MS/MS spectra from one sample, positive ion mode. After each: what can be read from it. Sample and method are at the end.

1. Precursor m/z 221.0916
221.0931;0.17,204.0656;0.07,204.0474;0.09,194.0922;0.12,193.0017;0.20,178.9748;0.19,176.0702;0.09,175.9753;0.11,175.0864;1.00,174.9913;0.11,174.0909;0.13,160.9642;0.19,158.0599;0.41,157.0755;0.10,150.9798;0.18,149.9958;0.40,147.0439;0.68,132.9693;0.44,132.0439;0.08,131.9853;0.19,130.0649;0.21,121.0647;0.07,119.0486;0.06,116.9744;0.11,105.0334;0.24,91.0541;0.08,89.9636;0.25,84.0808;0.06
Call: C11H13N2O3+; most likely C11H12N2O3 as [M+H]+. No structure assigned. (p = 0.81). RT = 116 s.
Ranked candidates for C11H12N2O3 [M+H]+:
  Oxindolylalanine, NC(CC1C(=O)Nc2ccccc21)C(=O)O (0.49)
  something else (0.51)
Peaks:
  221.0931 precursor
  204.0656 C11H10NO3+ (loss of NH3)
  176.0702 C10H10NO2+ (loss of CH3NO)
  175.0864 C10H11N2O+ (loss of CH2O2)
  158.0599 C10H8NO+ (loss of CH5NO2)
  157.0755 C10H9N2+ (loss of CH2O2 + H2O)
  147.0439 C9H7O2+ (loss of C2H6N2O)
  132.0439 C8H6NO+ (loss of C3H7NO2)
  130.0649 C9H8N+ (loss of C2H5NO3)
  121.0647 C8H9O+ (loss of C3H4N2O2)
  119.0486 C8H7O+ (loss of C3H6N2O2)
  105.0334 C7H5O+ (loss of C4H8N2O2)
  91.0541 C7H7+ (loss of C4H6N2O3)
  84.0808 C5H10N+ (loss of C6H3NO3)

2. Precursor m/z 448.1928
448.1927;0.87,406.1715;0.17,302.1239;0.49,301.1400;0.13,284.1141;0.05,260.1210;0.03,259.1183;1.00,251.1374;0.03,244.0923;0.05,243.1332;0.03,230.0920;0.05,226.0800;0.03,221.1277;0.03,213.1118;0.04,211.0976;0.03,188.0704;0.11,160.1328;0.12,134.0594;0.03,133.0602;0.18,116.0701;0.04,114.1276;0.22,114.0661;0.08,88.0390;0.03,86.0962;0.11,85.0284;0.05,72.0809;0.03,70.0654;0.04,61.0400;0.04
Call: [M+H]+ of C19H25N7O6; best candidate, uncertain: NC1=NC2NCC(CNc3ccc(C(=O)NC(CCC(=O)O)C(=O)O)cc3)NC2C(=O)N1. Likely class: Carboxylic acids and derivatives. A better scan would help confirm this. (p = 0.53). RT = 119 s.
Ranked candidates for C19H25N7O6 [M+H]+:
  NC1=NC2NCC(CNc3ccc(C(=O)NC(CCC(=O)O)C(=O)O)cc3)NC2C(=O)N1 (0.53)
  something else (0.47)
Peaks:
  448.1927 precursor
  406.1715 C18H24N5O6+ (loss of CH2N2)
  302.1239 C14H16N5O3+ (loss of C5H10N2O3)
  244.0923 C9H14N3O5+
  230.0920 C12H12N3O2+
  188.0704 C11H10NO2+
  160.1328 C8H18NO2+
  133.0602 C4H9N2O3+
  116.0701 C5H10NO2+
  114.1276 C7H16N+
  114.0661 C4H8N3O+
  86.0962 C5H12N+
  85.0284 C4H5O2+

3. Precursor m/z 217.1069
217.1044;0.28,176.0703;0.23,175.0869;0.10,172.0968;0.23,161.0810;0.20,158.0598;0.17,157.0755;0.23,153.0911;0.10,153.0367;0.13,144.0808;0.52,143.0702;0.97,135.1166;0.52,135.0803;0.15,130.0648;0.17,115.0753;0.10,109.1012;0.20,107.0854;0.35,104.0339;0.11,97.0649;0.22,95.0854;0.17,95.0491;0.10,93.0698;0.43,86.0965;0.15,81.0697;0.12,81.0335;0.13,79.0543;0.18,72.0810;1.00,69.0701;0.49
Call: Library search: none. No confident formula. Mass differences fit CH2O2 + H2O to 153.0911. Low-mass fragments fit 172.0968 C8H14NO3+, 157.0755 C10H9N2+, 144.0808 C10H10N+, 143.0702 C7H11O3+, 130.0648 C9H8N+, 115.0753 C6H11O2+, 109.1012 C8H13+, 107.0854 C8H11+, 97.0649 C6H9O+, 95.0854 C7H11+, 95.0491 C6H7O+, 93.0698 C7H9+, 86.0965 C5H12N+, 81.0697 C6H9+, 81.0335 C5H5O+, 79.0543 C6H7+, 72.0810 C4H10N+, 69.0701 C5H9+. Often a marker: 130.0648 (indole methylene); isomers are possible. RT = 117 s

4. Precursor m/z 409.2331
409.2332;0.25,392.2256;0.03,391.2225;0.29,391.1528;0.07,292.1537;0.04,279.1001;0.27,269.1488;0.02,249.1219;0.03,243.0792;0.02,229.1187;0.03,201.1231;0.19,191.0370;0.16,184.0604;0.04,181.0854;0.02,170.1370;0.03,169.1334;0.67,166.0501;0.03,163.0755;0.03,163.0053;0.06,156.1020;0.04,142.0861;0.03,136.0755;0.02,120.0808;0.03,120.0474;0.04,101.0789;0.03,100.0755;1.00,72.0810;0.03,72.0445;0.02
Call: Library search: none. Ranked ion formulas (unconfirmed): C21H33N2O6+, score 0.69. The first would be C21H32N2O6 as [M+H]+. If C21H33N2O6+: assigned ions: 391.2225 C21H31N2O5+, 201.1231 C9H17N2O3+, 169.1334 C9H17N2O+, 156.1020 C8H14NO2+, 100.0755 C5H10NO+. Mass differences fit H2O to 391.2225. RT = 118 s

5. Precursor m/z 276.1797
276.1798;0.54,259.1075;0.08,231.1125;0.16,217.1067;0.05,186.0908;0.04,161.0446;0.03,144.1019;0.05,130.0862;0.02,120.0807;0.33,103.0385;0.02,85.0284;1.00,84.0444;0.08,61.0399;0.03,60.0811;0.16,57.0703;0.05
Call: Tentative composition C13H26NO5+. (p = 0.63). RT = 118 s.
Peaks:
  276.1798 precursor
  217.1067 C10H17O5+ (loss of C3H9N)
  144.1019 C7H14NO2+ (loss of C6H12O3)
  120.0807 C8H10N+ (loss of C5H16O5)
  85.0284 C4H5O2+ (loss of C9H21NO3)
  84.0444 C4H6NO+ (loss of C9H20O4)
  60.0811 C3H10N+
  57.0703 C4H9+

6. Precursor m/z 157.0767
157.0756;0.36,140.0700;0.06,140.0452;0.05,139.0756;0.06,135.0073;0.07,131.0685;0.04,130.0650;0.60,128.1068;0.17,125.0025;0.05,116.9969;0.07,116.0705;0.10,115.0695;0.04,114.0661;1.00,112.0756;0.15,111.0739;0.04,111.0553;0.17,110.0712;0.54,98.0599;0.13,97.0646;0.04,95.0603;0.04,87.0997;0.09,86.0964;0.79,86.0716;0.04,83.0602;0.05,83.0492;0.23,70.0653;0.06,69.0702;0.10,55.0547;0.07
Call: Tentative composition C10H9N2+. A better scan would help confirm this. Some main peaks are unassigned, so the spectrum may be mixed. RT = 118 s

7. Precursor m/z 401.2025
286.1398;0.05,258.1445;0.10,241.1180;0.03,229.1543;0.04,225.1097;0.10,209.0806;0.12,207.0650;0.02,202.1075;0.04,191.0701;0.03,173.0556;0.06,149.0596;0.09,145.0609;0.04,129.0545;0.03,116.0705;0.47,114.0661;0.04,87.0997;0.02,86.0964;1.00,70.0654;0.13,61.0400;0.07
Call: C17H29N4O7+; most likely C17H28N4O7 as [M+H]+. No structure assigned. (p = 0.85). RT = 120 s.
Peaks:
  286.1398 C12H20N3O5+ (loss of C5H9NO2)
  258.1445 C11H20N3O4+ (loss of C6H9NO3)
  229.1543 C11H21N2O3+ (loss of C6H8N2O4)
  209.0806 C11H13O4+ (loss of C6H16N4O3)
  173.0556 C6H9N2O4+
  149.0596 C9H9O2+
  145.0609 C5H9N2O3+
  116.0705 C5H10NO2+
  86.0964 C5H12N+
  70.0654 C4H8N+

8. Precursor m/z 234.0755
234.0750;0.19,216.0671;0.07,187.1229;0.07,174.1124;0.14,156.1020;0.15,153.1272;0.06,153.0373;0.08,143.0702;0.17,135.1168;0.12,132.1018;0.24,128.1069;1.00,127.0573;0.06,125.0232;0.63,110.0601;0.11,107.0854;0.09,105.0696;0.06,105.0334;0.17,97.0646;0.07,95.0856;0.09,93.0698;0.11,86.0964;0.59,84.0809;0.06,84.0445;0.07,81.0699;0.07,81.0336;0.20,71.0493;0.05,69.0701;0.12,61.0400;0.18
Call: Tentative composition C12H12NO4+. This ion alone may not settle the call. RT = 119 s

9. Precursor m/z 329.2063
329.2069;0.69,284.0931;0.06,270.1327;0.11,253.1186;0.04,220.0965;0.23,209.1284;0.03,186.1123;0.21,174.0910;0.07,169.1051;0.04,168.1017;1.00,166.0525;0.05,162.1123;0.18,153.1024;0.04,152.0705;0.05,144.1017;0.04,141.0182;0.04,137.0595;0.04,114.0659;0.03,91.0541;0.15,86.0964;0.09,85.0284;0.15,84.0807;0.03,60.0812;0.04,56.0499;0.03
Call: C16H29N2O5+; most likely C16H28N2O5 as [M+H]+. No structure assigned. (p = 0.78). RT = 121 s.
Ranked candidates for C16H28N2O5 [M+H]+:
  C[N+](C)(C)CC(CC(=O)[O-])OC(=O)CCC(=O)N1CCCCC1 (in silico) (0.18)
  something else (0.82)
Peaks:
  329.2069 precursor
  270.1327 C13H20NO5+ (loss of C3H9N)
  186.1123 C9H16NO3+ (loss of C7H13NO2)
  174.0910 C11H12NO+ (loss of C5H17NO4)
  168.1017 C9H14NO2+ (loss of C7H15NO3)
  162.1123 C7H16NO3+ (loss of C9H13NO2)
  152.0705 C8H10NO2+ (loss of C8H19NO3)
  144.1017 C7H14NO2+ (loss of C9H15NO3)
  141.0182 C6H5O4+ (loss of C10H24N2O)
  91.0541 C7H7+
  86.0964 C5H12N+
  85.0284 C4H5O2+
  60.0812 C3H10N+

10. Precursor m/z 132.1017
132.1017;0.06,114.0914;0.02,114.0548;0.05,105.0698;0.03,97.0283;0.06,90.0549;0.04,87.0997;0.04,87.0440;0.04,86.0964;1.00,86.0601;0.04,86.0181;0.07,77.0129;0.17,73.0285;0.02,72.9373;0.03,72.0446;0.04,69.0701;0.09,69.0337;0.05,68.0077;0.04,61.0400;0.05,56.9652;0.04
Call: C6H14NO2+; most likely C6H13NO2 as [M+H]+. No structure assigned. A better scan would help confirm this. (p = 0.84). RT = 120 s.
Ranked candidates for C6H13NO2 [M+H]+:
  Leucine, CC(C)CC(N)C(=O)O (0.06)
  Norleucine, CCCCC(N)C(=O)O (0.04)
  butylaminomethyl formate, CCCCNCOC=O (0.03)
  Isoleucine, CCC(C)C(N)C(=O)O (0.03)
  something else (0.84)
Peaks:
  132.1017 precursor
  90.0549 C3H8NO2+ (loss of C3H6)
  86.0964 C5H12N+ (loss of CH2O2)
  86.0601 C4H8NO+ (loss of C2H6O)
  72.0446 C3H6NO+ (loss of C3H8O)
  69.0701 C5H9+ (loss of CH5NO2)
  69.0337 C4H5O+ (loss of C2H9NO)

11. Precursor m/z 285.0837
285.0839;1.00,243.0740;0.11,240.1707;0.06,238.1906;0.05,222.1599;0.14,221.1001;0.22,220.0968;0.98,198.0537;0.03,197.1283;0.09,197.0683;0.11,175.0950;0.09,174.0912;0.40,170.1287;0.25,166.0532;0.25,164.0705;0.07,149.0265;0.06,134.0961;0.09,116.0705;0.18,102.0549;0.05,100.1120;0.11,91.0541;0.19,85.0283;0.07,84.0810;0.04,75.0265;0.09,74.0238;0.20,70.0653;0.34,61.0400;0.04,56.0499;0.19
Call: C13H14N2NaO4+; most likely C13H14N2O4 as [M+Na]+. No structure assigned. This ion alone may not settle the call. (p = 0.89). RT = 120 s.
Peaks:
  285.0839 precursor
  243.0740 C11H12N2NaO3+ (loss of C2H2O)
  220.0968 C12H14NO3+ (loss of CNNaO)
  197.0683 C10H10N2NaO+ (loss of C3H4O3)
  174.0912 C11H12NO+ (loss of C2H2NNaO3)
  166.0532 C11H6N2+•
  164.0705 C9H10NO2+ (loss of C4H4NNaO2)
  134.0961 C9H12N+ (loss of C4H2NNaO4)
  116.0705 C5H10NO2+ (loss of C8H4NNaO2)
  102.0549 C4H8NO2+ (loss of C9H6NNaO2)
  91.0541 C7H7+ (loss of C6H7N2NaO4)
  85.0283 C4H5O2+
  84.0810 C5H10N+
  74.0238 C2H4NO2+
  70.0653 C4H8N+
  56.0499 C3H6N+

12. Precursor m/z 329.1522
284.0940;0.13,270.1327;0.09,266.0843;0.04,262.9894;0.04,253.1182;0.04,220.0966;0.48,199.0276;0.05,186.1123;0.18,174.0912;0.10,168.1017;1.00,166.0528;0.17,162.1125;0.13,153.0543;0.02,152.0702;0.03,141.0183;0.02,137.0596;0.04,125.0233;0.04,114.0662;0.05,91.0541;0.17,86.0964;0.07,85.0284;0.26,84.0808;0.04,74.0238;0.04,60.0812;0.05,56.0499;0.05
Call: Tentative composition C15H25N2O4S+. A better scan would help confirm this. (p = 0.75). RT = 119 s.
Peaks:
  284.0940 C13H18NO4S+ (loss of C2H7N)
  220.0966 C12H14NO3+ (loss of C3H11NOS)
  186.1123 C9H16NO3+ (loss of C6H9NOS)
  174.0912 C11H12NO+ (loss of C4H13NO3S)
  168.1017 C9H14NO2+ (loss of C6H11NO2S)
  166.0528 C5H12NO3S+ (loss of C10H13NO)
  162.1125 C7H16NO3+ (loss of C8H9NOS)
  91.0541 C7H7+
  86.0964 C5H12N+
  85.0284 C4H5O2+
  60.0812 C3H10N+
  56.0499 C3H6N+

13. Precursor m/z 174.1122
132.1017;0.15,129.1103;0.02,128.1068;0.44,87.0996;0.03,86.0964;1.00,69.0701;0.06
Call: Tentatively N-acetyl-l-leucine, CC(=O)NC(CC(C)C)C(=O)O or a related isomer (C8H15NO3, [M+H]+). Likely class: Carboxylic acids and derivatives. (p = 0.64). RT = 119 s.
Ranked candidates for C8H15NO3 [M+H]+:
  N-acetyl-l-leucine, CC(=O)NC(CC(C)C)C(=O)O (0.64)
  N-Acetyl-allo-isoleucine, CCC(C)C(NC(C)=O)C(=O)O (0.06)
  N-acetyl-d-norleucine, CCCCC(NC(C)=O)C(=O)O (0.06)
  something else (0.24)
Peaks:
  132.1017 C6H14NO2+ (loss of C2H2O)
  128.1068 C7H14NO+ (loss of CH2O2)
  86.0964 C5H12N+ (loss of C3H4O3)
  69.0701 C5H9+ (loss of C3H7NO3)

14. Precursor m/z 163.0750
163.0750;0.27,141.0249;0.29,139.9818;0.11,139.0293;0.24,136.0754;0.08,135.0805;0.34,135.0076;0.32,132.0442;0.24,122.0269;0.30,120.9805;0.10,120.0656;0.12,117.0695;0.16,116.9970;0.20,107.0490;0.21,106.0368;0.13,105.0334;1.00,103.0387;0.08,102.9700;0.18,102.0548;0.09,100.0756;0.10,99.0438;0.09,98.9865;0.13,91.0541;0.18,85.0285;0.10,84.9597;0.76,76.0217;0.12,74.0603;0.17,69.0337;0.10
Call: C10H11O2+; most likely C10H10O2 as [M+H]+. No structure assigned. RT = 121 s

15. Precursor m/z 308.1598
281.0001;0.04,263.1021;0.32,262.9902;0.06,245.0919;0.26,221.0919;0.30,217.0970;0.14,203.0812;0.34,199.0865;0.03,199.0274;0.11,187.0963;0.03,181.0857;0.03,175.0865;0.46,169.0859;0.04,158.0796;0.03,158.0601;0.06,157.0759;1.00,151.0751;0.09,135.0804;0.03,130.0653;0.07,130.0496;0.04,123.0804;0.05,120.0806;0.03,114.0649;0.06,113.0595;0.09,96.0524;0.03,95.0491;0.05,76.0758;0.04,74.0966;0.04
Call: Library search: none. Ranked ion formulas (unconfirmed): C15H22N3O4+, score 0.47. Mass differences fit C2H7N to 263.1021, C3H9NO2 to 217.0970. Low-mass fragments fit 157.0759 C10H9N2+, 130.0653 C9H8N+, 123.0804 C8H11O+, 95.0491 C6H7O+. RT = 117 s

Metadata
Species: Homo sapiens
Mass spectrometer: Q Exactive
Sample: clinical group: no diabetes, overweight; method: C18 RP-UHPLC, positive mode, Q Exactive; material: urine
Dataset: IIN - Seed Urine Data
Repository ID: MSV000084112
